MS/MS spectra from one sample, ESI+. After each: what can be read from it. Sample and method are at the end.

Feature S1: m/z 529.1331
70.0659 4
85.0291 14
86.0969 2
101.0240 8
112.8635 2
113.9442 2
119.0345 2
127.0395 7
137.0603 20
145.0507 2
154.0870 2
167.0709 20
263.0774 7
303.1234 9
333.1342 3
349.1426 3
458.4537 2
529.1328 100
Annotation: By mass alone: 154.0870 C8H12NO2+, 127.0395 C6H7O3+, 101.0240 C4H5O3+, 85.0291 C4H5O2+, 70.0659 C4H8N+. Often a marker: 70.0659 (proline immonium); isomers are possible. No confident formula. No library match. tR 108 s.

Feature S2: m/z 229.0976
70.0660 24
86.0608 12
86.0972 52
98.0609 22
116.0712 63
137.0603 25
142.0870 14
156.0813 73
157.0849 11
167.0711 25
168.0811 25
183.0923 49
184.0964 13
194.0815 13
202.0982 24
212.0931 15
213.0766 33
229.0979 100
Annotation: Mass differences fit CH2O2 to 183.0923. Best ion formula, uncertain: C13H13N2O2+. tR 107 s.

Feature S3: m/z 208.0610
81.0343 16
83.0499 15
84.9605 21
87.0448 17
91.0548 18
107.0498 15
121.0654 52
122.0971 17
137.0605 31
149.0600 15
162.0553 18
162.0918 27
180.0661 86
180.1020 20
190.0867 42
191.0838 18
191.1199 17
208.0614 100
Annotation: Mass differences fit CO to 180.0661, CH2O2 to 162.0553. Peaks explained: 180.0661 C9H10NO3+, 162.0553 C9H8NO2+, 137.0605 C8H9O2+, 121.0654 C8H9O+, 91.0548 C7H7+, 87.0448 C4H7O2+. Best ion formula, uncertain: C10H10NO4+. tR 107 s.

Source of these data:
Species: Cyrtopodium glutiniferum
Mass spectrometer: Q Exactive Plus
Preparation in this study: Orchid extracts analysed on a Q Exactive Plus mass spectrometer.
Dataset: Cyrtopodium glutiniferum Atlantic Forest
